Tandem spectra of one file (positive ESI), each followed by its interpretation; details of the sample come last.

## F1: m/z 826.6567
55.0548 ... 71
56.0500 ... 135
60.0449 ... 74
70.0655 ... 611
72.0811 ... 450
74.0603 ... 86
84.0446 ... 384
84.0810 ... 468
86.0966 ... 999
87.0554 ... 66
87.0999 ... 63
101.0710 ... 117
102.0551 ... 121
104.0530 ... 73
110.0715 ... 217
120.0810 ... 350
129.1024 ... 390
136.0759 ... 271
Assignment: Low-mass fragments fit 136.0759 C8H10NO+, 129.1024 C6H13N2O+, 120.0810 C8H10N+, 110.0715 C5H8N3+, 102.0551 C4H8NO2+, 101.0710 C4H9N2O+, 87.0554 C3H7N2O+, 86.0966 C5H12N+, 84.0810 C5H10N+, 84.0446 C4H6NO+, 74.0603 C3H8NO+, 72.0811 C4H10N+, 70.0655 C4H8N+, 60.0449 C2H6NO+, 56.0500 C3H6N+, 55.0548 C4H7+. Retention time: 271 s.

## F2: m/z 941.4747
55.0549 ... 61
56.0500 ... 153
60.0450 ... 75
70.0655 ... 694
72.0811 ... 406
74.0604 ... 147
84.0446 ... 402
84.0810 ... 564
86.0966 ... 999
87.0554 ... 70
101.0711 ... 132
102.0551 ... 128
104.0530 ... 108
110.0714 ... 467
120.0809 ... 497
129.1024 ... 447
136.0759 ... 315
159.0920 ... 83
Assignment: Low-mass fragments fit 159.0920 C10H11N2+, 136.0759 C8H10NO+, 129.1024 C6H13N2O+, 120.0809 C8H10N+, 110.0714 C5H8N3+, 102.0551 C4H8NO2+, 101.0711 C4H9N2O+, 87.0554 C3H7N2O+, 86.0966 C5H12N+, 84.0810 C5H10N+, 84.0446 C4H6NO+, 74.0604 C3H8NO+, 72.0811 C4H10N+, 70.0655 C4H8N+, 60.0450 C2H6NO+, 56.0500 C3H6N+, 55.0549 C4H7+. Retention time: 269 s.

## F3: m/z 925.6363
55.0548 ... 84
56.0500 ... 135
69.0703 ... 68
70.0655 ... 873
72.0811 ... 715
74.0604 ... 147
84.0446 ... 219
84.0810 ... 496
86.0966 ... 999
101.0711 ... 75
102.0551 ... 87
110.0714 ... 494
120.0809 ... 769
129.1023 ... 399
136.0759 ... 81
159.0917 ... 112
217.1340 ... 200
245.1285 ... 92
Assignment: Low-mass fragments fit 159.0917 C10H11N2+, 136.0759 C8H10NO+, 129.1023 C6H13N2O+, 120.0809 C8H10N+, 110.0714 C5H8N3+, 102.0551 C4H8NO2+, 101.0711 C4H9N2O+, 86.0966 C5H12N+, 84.0810 C5H10N+, 84.0446 C4H6NO+, 74.0604 C3H8NO+, 72.0811 C4H10N+, 70.0655 C4H8N+, 69.0703 C5H9+, 56.0500 C3H6N+, 55.0548 C4H7+. Retention time: 269 s.

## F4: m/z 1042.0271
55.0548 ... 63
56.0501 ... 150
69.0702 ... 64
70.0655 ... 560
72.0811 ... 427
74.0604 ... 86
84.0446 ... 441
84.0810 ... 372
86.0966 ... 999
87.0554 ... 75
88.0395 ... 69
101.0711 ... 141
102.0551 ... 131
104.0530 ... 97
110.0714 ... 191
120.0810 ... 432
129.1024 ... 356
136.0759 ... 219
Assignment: Low-mass fragments fit 136.0759 C8H10NO+, 129.1024 C6H13N2O+, 120.0810 C8H10N+, 110.0714 C5H8N3+, 102.0551 C4H8NO2+, 101.0711 C4H9N2O+, 88.0395 C3H6NO2+, 87.0554 C3H7N2O+, 86.0966 C5H12N+, 84.0810 C5H10N+, 84.0446 C4H6NO+, 74.0604 C3H8NO+, 72.0811 C4H10N+, 70.0655 C4H8N+, 69.0702 C5H9+, 56.0501 C3H6N+, 55.0548 C4H7+. Retention time: 286 s.

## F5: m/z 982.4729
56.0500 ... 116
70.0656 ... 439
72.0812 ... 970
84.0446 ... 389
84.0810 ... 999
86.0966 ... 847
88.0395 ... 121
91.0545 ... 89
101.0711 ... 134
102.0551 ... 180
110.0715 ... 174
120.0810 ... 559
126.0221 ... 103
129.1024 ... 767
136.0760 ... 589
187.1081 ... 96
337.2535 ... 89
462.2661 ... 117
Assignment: Low-mass fragments fit 136.0760 C8H10NO+, 129.1024 C6H13N2O+, 120.0810 C8H10N+, 110.0715 C5H8N3+, 102.0551 C4H8NO2+, 101.0711 C4H9N2O+, 91.0545 C7H7+, 88.0395 C3H6NO2+, 86.0966 C5H12N+, 84.0810 C5H10N+, 84.0446 C4H6NO+, 72.0812 C4H10N+, 70.0656 C4H8N+, 56.0500 C3H6N+. Retention time: 255 s.

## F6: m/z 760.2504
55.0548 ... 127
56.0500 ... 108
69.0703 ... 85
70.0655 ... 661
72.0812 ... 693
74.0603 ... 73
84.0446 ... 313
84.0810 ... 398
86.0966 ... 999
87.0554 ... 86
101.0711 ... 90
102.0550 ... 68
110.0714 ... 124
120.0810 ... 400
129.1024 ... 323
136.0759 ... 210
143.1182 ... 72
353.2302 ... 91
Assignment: Low-mass fragments fit 143.1182 C7H15N2O+, 136.0759 C8H10NO+, 129.1024 C6H13N2O+, 120.0810 C8H10N+, 110.0714 C5H8N3+, 102.0550 C4H8NO2+, 101.0711 C4H9N2O+, 87.0554 C3H7N2O+, 86.0966 C5H12N+, 84.0810 C5H10N+, 84.0446 C4H6NO+, 74.0603 C3H8NO+, 72.0812 C4H10N+, 70.0655 C4H8N+, 69.0703 C5H9+, 56.0500 C3H6N+, 55.0548 C4H7+. Retention time: 277 s.

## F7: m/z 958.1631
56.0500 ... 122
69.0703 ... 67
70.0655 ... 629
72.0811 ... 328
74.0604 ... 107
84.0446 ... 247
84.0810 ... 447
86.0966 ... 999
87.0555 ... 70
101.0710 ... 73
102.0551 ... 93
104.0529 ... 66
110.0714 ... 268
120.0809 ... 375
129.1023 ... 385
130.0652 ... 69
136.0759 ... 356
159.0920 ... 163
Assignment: Low-mass fragments fit 159.0920 C10H11N2+, 136.0759 C8H10NO+, 130.0652 C9H8N+, 129.1023 C6H13N2O+, 120.0809 C8H10N+, 110.0714 C5H8N3+, 102.0551 C4H8NO2+, 101.0710 C4H9N2O+, 87.0555 C3H7N2O+, 86.0966 C5H12N+, 84.0810 C5H10N+, 84.0446 C4H6NO+, 74.0604 C3H8NO+, 72.0811 C4H10N+, 70.0655 C4H8N+, 69.0703 C5H9+, 56.0500 C3H6N+. Retention time: 265 s.

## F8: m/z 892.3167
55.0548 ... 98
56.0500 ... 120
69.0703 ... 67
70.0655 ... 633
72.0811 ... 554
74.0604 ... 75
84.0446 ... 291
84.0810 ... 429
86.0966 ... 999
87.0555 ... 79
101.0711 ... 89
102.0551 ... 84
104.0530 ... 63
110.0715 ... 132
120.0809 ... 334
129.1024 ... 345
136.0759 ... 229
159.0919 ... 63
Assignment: Low-mass fragments fit 159.0919 C10H11N2+, 136.0759 C8H10NO+, 129.1024 C6H13N2O+, 120.0809 C8H10N+, 110.0715 C5H8N3+, 102.0551 C4H8NO2+, 101.0711 C4H9N2O+, 87.0555 C3H7N2O+, 86.0966 C5H12N+, 84.0810 C5H10N+, 84.0446 C4H6NO+, 74.0604 C3H8NO+, 72.0811 C4H10N+, 70.0655 C4H8N+, 69.0703 C5H9+, 56.0500 C3H6N+, 55.0548 C4H7+. Retention time: 278 s.

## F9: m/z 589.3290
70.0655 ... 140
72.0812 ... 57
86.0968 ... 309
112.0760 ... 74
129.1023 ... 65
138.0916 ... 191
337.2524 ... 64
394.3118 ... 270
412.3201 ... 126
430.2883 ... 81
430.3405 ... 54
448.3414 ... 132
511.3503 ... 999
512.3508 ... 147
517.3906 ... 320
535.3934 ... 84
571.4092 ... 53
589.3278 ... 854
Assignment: Low-mass fragments fit 138.0916 C8H12NO+, 129.1023 C6H13N2O+, 112.0760 C6H10NO+, 86.0968 C5H12N+, 72.0812 C4H10N+, 70.0655 C4H8N+. Retention time: 256 s.

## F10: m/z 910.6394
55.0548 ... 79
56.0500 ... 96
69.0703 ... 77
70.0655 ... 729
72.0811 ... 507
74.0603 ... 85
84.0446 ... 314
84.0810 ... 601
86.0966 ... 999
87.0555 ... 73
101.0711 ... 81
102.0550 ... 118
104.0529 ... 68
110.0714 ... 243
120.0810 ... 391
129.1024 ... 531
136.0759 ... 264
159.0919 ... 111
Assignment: Low-mass fragments fit 159.0919 C10H11N2+, 136.0759 C8H10NO+, 129.1024 C6H13N2O+, 120.0810 C8H10N+, 110.0714 C5H8N3+, 102.0550 C4H8NO2+, 101.0711 C4H9N2O+, 87.0555 C3H7N2O+, 86.0966 C5H12N+, 84.0810 C5H10N+, 84.0446 C4H6NO+, 74.0603 C3H8NO+, 72.0811 C4H10N+, 70.0655 C4H8N+, 69.0703 C5H9+, 56.0500 C3H6N+, 55.0548 C4H7+. Retention time: 263 s.

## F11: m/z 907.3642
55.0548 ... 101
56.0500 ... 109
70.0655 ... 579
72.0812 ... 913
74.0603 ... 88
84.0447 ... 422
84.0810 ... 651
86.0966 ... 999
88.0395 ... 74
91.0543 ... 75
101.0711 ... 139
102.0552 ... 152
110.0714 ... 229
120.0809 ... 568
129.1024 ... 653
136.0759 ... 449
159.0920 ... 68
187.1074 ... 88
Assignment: Low-mass fragments fit 159.0920 C10H11N2+, 136.0759 C8H10NO+, 129.1024 C6H13N2O+, 120.0809 C8H10N+, 110.0714 C5H8N3+, 102.0552 C4H8NO2+, 101.0711 C4H9N2O+, 91.0543 C7H7+, 88.0395 C3H6NO2+, 86.0966 C5H12N+, 84.0810 C5H10N+, 84.0447 C4H6NO+, 74.0603 C3H8NO+, 72.0812 C4H10N+, 70.0655 C4H8N+, 56.0500 C3H6N+, 55.0548 C4H7+. Retention time: 257 s.

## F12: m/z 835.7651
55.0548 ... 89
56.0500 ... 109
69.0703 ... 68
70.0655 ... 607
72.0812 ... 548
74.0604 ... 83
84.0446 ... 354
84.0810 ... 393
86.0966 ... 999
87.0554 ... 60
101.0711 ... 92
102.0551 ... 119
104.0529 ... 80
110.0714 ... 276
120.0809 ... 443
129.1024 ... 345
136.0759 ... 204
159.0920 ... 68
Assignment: Low-mass fragments fit 159.0920 C10H11N2+, 136.0759 C8H10NO+, 129.1024 C6H13N2O+, 120.0809 C8H10N+, 110.0714 C5H8N3+, 102.0551 C4H8NO2+, 101.0711 C4H9N2O+, 87.0554 C3H7N2O+, 86.0966 C5H12N+, 84.0810 C5H10N+, 84.0446 C4H6NO+, 74.0604 C3H8NO+, 72.0812 C4H10N+, 70.0655 C4H8N+, 69.0703 C5H9+, 56.0500 C3H6N+, 55.0548 C4H7+. Retention time: 271 s.

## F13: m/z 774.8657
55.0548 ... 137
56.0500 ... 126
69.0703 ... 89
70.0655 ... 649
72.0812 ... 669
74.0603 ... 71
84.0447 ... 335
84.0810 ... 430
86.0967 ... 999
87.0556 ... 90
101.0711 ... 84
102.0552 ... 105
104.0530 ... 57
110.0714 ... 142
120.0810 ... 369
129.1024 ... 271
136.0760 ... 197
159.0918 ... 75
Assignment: Low-mass fragments fit 159.0918 C10H11N2+, 136.0760 C8H10NO+, 129.1024 C6H13N2O+, 120.0810 C8H10N+, 110.0714 C5H8N3+, 102.0552 C4H8NO2+, 101.0711 C4H9N2O+, 87.0556 C3H7N2O+, 86.0967 C5H12N+, 84.0810 C5H10N+, 84.0447 C4H6NO+, 74.0603 C3H8NO+, 72.0812 C4H10N+, 70.0655 C4H8N+, 69.0703 C5H9+, 56.0500 C3H6N+, 55.0548 C4H7+. Retention time: 278 s.

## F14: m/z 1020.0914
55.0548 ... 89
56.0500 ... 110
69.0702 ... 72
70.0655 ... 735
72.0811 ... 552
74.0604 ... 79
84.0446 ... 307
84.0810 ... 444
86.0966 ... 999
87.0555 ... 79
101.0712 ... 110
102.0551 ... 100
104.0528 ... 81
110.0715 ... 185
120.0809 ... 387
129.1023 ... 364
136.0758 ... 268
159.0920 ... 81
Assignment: Low-mass fragments fit 159.0920 C10H11N2+, 136.0758 C8H10NO+, 129.1023 C6H13N2O+, 120.0809 C8H10N+, 110.0715 C5H8N3+, 102.0551 C4H8NO2+, 101.0712 C4H9N2O+, 87.0555 C3H7N2O+, 86.0966 C5H12N+, 84.0810 C5H10N+, 84.0446 C4H6NO+, 74.0604 C3H8NO+, 72.0811 C4H10N+, 70.0655 C4H8N+, 69.0702 C5H9+, 56.0500 C3H6N+, 55.0548 C4H7+. Retention time: 280 s.

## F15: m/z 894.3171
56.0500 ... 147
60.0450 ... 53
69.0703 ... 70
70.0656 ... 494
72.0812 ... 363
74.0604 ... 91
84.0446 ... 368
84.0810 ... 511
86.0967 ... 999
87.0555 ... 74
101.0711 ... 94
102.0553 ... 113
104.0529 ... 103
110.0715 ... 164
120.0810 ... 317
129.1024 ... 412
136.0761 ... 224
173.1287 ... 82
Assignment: Low-mass fragments fit 173.1287 C8H17N2O2+, 136.0761 C8H10NO+, 129.1024 C6H13N2O+, 120.0810 C8H10N+, 110.0715 C5H8N3+, 102.0553 C4H8NO2+, 101.0711 C4H9N2O+, 87.0555 C3H7N2O+, 86.0967 C5H12N+, 84.0810 C5H10N+, 84.0446 C4H6NO+, 74.0604 C3H8NO+, 72.0812 C4H10N+, 70.0656 C4H8N+, 69.0703 C5H9+, 60.0450 C2H6NO+, 56.0500 C3H6N+. Retention time: 273 s.
